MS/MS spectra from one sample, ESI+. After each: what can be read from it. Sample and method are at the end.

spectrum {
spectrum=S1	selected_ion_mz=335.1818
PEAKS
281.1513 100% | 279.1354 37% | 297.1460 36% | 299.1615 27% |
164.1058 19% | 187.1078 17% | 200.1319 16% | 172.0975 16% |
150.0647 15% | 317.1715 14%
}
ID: Formula candidates: C14H27N2O7+ (score 0.81, explains 87%). Top candidate: [M+H]+ of C14H26N2O7. Under C14H27N2O7+: main product ions: 317.1715 C14H25N2O6+, 299.1615 C14H23N2O5+, 281.1513 C14H21N2O4+, 187.1078 C8H15N2O3+, 172.0975 C8H14NO3+. Losses from the precursor: H2O to 317.1715, 2 H2O to 299.1615, 3 H2O to 281.1513. Elutes at 0.6 min.

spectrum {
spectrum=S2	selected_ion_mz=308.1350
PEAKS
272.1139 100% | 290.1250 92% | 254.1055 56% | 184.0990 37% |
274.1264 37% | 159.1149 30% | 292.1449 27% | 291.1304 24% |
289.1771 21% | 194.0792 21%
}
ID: Best ion formula, uncertain: C12H22NO8+. Elutes at 0.6 min.
Fragment ions: 272.1139 = C12H18NO6+; 290.1250 = C12H20NO7+

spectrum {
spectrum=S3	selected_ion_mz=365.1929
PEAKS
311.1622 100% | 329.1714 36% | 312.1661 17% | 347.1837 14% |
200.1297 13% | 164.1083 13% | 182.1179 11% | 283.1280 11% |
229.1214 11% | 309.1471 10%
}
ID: Best ion formula, uncertain: C15H29N2O8+. This scan alone may not settle the call. Elutes at 0.7 min.
Fragment ions: 164.1083 = C10H14NO+; 182.1179 = C10H16NO2+; 200.1297 = C10H18NO3+; 283.1280 = C13H19N2O5+; 311.1622 = C15H23N2O5+; 329.1714 = C15H25N2O6+; 347.1837 = C15H27N2O7+

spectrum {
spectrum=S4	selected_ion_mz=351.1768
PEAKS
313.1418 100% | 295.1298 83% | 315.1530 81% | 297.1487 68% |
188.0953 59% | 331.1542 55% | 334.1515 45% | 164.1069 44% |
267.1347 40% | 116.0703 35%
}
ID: Losses from the precursor: NH3 to 334.1515. Fragments with one fitting formula: 116.0703 C5H10NO2+. Elutes at 0.7 min.

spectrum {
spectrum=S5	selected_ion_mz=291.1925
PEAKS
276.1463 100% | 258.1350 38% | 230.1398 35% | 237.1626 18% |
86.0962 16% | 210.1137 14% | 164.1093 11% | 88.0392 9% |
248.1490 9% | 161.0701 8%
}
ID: Fragments with one fitting formula: 88.0392 C3H6NO2+, 86.0962 C5H12N+. Commonly read as 86.0962 (leucine or isoleucine immonium), though other structures fit. Elutes at 0.7 min.

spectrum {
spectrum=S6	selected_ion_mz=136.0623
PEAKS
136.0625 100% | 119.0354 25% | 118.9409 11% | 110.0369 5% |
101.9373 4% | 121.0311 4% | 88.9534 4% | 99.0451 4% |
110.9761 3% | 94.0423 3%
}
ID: Ion formula C5H6N5+; adduct and structure open. Elutes at 0.8 min.

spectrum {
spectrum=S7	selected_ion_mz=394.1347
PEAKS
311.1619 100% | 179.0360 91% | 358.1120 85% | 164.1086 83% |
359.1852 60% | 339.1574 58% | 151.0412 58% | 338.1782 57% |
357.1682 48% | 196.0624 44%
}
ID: Best ion formula, uncertain: C15H24NO11+. This scan alone may not settle the call. Elutes at 0.8 min.
Fragment ions: 164.1086 = C10H14NO+; 196.0624 = C9H10NO4+; 358.1120 = C15H20NO9+
Chance of each structure for C15H23NO11 [M+H]+: CC(=O)NC1C(O)CC(O)(C(=O)O)OC1C(OC(C)=O)C(O)COC(C)=O 16%; CC(=O)NC1C(O)CC(O)(C(=O)O)OC1C(O)C(COC(C)=O)OC(C)=O 6%; CC(=O)NC(C(O)CC(=O)C(=O)O)C(O)C(OC(C)=O)C(O)COC(C)=O 3%; not listed 75%

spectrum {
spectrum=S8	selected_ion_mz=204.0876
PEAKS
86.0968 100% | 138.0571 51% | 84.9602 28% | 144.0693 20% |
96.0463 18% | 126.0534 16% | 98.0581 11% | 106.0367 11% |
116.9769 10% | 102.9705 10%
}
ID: Ion formula C8H14NO5+; adduct and structure open. Elutes at 0.9 min.

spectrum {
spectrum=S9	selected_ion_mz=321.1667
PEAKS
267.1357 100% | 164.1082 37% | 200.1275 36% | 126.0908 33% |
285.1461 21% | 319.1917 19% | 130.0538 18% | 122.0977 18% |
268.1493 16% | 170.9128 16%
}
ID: Formula candidates: C13H25N2O7+ (score 0.72, explains 54%). Top candidate: [M+H]+ of C13H24N2O7. Under C13H25N2O7+: main product ions: 285.1461 C13H21N2O5+, 267.1357 C13H19N2O4+, 200.1275 C10H18NO3+, 164.1082 C10H14NO+, 126.0908 C7H12NO+, 122.0977 C8H12N+. Losses from the precursor: 2 H2O to 285.1461, 3 H2O to 267.1357. Elutes at 0.9 min.

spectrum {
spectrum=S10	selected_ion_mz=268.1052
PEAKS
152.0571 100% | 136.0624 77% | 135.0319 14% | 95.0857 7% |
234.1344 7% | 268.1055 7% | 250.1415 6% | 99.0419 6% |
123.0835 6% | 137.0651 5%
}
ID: [M+H]+ of C10H13N5O4; probably Adenosine, Nc1ncnc2c1ncn2C1OC(CO)C(O)C1O or a near isomer. Elutes at 0.9 min.
Fragment ions: 95.0857 = C7H11+; 135.0319 = C7H5NO2+•; 136.0624 = C5H6N5+; 152.0571 = C5H6N5O+; 268.1055 = C10H14N5O4+ precursor
Chance of each structure for C10H13N5O4 [M+H]+: Adenosine, Nc1ncnc2c1ncn2C1OC(CO)C(O)C1O 38%; not listed 62%

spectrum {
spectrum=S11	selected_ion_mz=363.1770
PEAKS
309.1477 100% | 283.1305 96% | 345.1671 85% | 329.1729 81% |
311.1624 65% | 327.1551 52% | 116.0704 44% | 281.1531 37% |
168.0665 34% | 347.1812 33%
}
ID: Losses from the precursor: H2O to 345.1671, 2 H2O to 327.1551. Fragments with one fitting formula: 116.0704 C5H10NO2+. Elutes at 1.2 min.

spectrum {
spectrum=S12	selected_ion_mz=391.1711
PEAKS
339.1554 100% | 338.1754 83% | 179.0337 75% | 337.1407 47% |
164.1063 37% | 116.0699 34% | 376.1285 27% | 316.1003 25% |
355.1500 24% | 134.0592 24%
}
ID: Losses from the precursor: 2 H2O to 355.1500, 3 H2O to 337.1407. Fragments with one fitting formula: 116.0699 C5H10NO2+. Elutes at 1.2 min.

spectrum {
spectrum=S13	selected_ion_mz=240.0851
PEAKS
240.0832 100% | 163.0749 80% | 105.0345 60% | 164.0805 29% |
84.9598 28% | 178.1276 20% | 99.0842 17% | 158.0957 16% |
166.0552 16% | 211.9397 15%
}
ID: No annotation. Elutes at 1.3 min.

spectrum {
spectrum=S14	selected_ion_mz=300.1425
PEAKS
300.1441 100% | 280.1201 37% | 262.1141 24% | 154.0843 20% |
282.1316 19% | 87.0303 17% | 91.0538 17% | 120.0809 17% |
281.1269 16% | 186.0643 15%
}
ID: Ion formula C12H23NNaO6+; adduct and structure open. This ion alone may not settle the call. Elutes at 1.5 min.

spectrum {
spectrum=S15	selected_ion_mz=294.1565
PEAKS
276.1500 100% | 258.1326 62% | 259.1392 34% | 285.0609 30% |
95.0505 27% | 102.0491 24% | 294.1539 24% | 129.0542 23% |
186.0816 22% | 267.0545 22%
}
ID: Best ion formula, uncertain: C12H24NO7+. This scan alone may not settle the call. Much of the strong signal is not assigned to this ion. Elutes at 1.6 min.

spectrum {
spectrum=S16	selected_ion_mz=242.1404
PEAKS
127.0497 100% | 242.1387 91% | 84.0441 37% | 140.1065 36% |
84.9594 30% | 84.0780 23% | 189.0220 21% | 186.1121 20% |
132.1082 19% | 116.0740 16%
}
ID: Ion formula C12H20NO4+; adduct and structure open. This scan alone may not settle the call. Much of the strong signal is not assigned to this ion. Elutes at 1.7 min.

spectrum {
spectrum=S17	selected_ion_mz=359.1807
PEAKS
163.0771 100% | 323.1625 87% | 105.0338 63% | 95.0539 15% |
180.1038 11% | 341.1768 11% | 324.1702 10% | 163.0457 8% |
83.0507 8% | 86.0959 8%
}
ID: Fragments with one fitting formula: 86.0959 C5H12N+. Elutes at 2.0 min.

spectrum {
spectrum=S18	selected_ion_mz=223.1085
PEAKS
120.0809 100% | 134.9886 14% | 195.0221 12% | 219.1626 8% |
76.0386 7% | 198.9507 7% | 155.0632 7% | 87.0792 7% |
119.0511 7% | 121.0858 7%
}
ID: C11H15N2O3+; most likely C11H14N2O3 as [M+H]+. No structure assigned. Elutes at 2.0 min.
Fragment ions: 76.0386 = C2H6NO2+; 120.0809 = C8H10N+

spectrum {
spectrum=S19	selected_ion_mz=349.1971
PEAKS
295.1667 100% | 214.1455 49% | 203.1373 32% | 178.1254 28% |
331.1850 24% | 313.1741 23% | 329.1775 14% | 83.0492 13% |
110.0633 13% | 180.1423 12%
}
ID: C15H29N2O7+; most likely C15H28N2O7 as [M+H]+. No structure assigned. This scan alone may not settle the call. Elutes at 2.2 min.
Fragment ions: 83.0492 = C5H7O+; 214.1455 = C11H20NO3+; 295.1667 = C15H23N2O4+; 313.1741 = C15H25N2O5+; 331.1850 = C15H27N2O6+

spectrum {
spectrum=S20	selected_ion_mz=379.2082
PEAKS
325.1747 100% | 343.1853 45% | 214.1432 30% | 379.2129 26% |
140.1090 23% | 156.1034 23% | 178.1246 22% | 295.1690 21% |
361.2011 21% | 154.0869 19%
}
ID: Losses from the precursor: 2 H2O to 343.1853, 3 H2O to 325.1747. Fragments with one fitting formula: 156.1034 C8H14NO2+. Elutes at 2.3 min.

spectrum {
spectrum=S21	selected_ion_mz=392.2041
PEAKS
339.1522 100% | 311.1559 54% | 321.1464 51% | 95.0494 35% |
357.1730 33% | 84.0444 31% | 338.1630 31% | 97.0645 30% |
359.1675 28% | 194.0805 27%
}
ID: Fragments with one fitting formula: 84.0444 C4H6NO+. Commonly read as 84.0444 (glutamate or glutamine fragment), though other structures fit. Elutes at 2.4 min.

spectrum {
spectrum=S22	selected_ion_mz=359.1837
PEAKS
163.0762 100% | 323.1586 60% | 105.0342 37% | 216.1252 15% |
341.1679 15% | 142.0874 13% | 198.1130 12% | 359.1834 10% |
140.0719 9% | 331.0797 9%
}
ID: Formula candidates: C16H27N2O7+ (score 0.08, explains 73%). Fragments with one fitting formula: 142.0874 C7H12NO2+, 140.0719 C7H10NO2+. Elutes at 2.4 min.

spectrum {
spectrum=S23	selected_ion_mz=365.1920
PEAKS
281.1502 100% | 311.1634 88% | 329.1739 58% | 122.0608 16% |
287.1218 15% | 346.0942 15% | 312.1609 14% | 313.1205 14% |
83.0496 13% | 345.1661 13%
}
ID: C15H29N2O8+; most likely C15H28N2O8 as [M+H]+. No structure assigned. This scan alone may not settle the call. Elutes at 2.4 min.
Fragment ions: 83.0496 = C5H7O+; 122.0608 = C7H8NO+; 281.1502 = C14H21N2O4+; 329.1739 = C15H25N2O6+

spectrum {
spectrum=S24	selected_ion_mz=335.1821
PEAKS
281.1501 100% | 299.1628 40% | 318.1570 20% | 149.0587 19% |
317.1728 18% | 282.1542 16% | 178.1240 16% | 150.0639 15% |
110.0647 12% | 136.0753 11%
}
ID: Best ion formula, uncertain: C14H27N2O7+. This scan alone may not settle the call. Elutes at 2.5 min.
Fragment ions: 136.0753 = C8H10NO+; 178.1240 = C11H16NO+; 281.1501 = C14H21N2O4+; 299.1628 = C14H23N2O5+; 317.1728 = C14H25N2O6+; 318.1570 = C14H24NO7+

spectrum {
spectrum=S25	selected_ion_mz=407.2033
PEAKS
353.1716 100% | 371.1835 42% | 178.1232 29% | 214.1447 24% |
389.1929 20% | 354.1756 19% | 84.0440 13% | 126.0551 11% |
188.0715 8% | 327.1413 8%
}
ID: Best ion formula, uncertain: C17H31N2O9+. Elutes at 2.5 min.
Fragment ions: 84.0440 = C4H6NO+; 126.0551 = C6H8NO2+; 178.1232 = C11H16NO+; 188.0715 = C11H10NO2+; 214.1447 = C11H20NO3+; 327.1413 = C11H23N2O9+; 353.1716 = C17H25N2O6+; 371.1835 = C17H27N2O7+; 389.1929 = C17H29N2O8+

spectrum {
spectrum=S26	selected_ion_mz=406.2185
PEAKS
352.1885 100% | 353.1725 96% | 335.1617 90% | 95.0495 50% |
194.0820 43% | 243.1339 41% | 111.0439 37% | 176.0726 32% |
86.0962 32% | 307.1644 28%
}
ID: Fragments with one fitting formula: 86.0962 C5H12N+. Commonly read as 86.0962 (leucine or isoleucine immonium), though other structures fit. Elutes at 2.7 min.

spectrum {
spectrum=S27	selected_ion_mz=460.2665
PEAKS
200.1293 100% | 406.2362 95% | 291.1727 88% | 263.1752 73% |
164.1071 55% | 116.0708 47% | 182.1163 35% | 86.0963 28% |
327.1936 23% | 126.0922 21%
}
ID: Losses from the precursor: 3 H2O to 406.2362. Fragments with one fitting formula: 126.0922 C7H12NO+, 116.0708 C5H10NO2+, 86.0963 C5H12N+. Commonly read as 86.0963 (leucine or isoleucine immonium), though other structures fit. Elutes at 2.7 min.

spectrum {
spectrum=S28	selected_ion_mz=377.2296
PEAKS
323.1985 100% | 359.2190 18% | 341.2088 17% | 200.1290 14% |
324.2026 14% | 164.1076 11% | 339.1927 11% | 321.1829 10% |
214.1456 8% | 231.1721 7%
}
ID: C17H33N2O7+; most likely C17H32N2O7 as [M+H]+. No structure assigned. Elutes at 2.7 min.
Fragment ions: 164.1076 = C10H14NO+; 200.1290 = C10H18NO3+; 214.1456 = C11H20NO3+; 231.1721 = C11H23N2O3+; 323.1985 = C17H27N2O4+; 341.2088 = C17H29N2O5+; 359.2190 = C17H31N2O6+

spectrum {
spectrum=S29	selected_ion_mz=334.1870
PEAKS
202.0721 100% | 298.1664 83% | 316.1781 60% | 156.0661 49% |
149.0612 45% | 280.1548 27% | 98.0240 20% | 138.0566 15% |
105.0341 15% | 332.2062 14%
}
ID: Losses from the precursor: 2 H2O to 298.1664, 3 H2O to 280.1548. Fragments with one fitting formula: 98.0240 C4H4NO2+. Elutes at 2.8 min.

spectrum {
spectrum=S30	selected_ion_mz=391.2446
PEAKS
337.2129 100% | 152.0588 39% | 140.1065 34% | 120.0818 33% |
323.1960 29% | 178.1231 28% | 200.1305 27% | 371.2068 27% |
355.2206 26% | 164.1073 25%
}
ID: C18H35N2O7+; most likely C18H34N2O7 as [M+H]+. No structure assigned. This scan alone may not settle the call. Elutes at 2.8 min.
Fragment ions: 120.0818 = C8H10N+; 140.1065 = C8H14NO+; 152.0588 = C7H8N2O2+•; 164.1073 = C10H14NO+; 178.1231 = C11H16NO+; 200.1305 = C13H16N2+•; 323.1960 = C17H27N2O4+; 337.2129 = C18H29N2O4+

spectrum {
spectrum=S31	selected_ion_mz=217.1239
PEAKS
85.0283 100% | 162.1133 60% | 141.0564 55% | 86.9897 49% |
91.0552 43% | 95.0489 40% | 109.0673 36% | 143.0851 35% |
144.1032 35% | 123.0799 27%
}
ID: Best ion formula, uncertain: C14H17O2+. Much of the strong signal is not assigned to this ion. Elutes at 2.9 min.

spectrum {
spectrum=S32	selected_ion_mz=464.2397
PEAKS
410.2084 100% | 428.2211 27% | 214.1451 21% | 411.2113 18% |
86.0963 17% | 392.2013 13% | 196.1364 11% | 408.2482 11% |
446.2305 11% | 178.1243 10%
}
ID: Losses from the precursor: H2O to 446.2305, 3 H2O to 410.2084. Fragments with one fitting formula: 86.0963 C5H12N+. Commonly read as 86.0963 (leucine or isoleucine immonium), though other structures fit. Elutes at 2.9 min.

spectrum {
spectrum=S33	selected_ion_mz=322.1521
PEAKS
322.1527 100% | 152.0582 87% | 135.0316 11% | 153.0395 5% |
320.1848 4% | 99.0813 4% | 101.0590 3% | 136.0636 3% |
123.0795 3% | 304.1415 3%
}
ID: C14H20N5O4+; most likely C14H19N5O4 as [M+H]+. No structure assigned. Elutes at 2.9 min.
Fragment ions: 99.0813 = C6H11O+; 322.1527 = C14H20N5O4+ precursor
Chance of each structure for C14H19N5O4 [M+H]+: CC(C)C(=O)CC1OC(n2cnc3c(=O)[nH]c(N)nc32)CC1O 4%; CC(C)C(=O)Nc1nc2c(ncn2C2CCC(CO)O2)c(=O)[nH]1 3%; CC(C)C(=O)Nc1nc2c(ncn2C2CC(O)C(C)O2)c(=O)[nH]1 3%; not listed 90%

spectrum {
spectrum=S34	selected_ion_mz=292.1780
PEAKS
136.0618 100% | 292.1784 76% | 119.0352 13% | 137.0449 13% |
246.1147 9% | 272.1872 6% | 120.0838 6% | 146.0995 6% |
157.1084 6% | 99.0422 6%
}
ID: Formula candidates: C13H26NO6+ (score 0.17, explains 58%). Elutes at 2.9 min.

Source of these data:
Sample origin: Homo sapiens
Instrument: maXis
Run details: material: stool; clinical group: rotavirus vaccine responder; cesarean delivery: No; extract: 90% ethanol; treatment: antibiotic use: Never
Data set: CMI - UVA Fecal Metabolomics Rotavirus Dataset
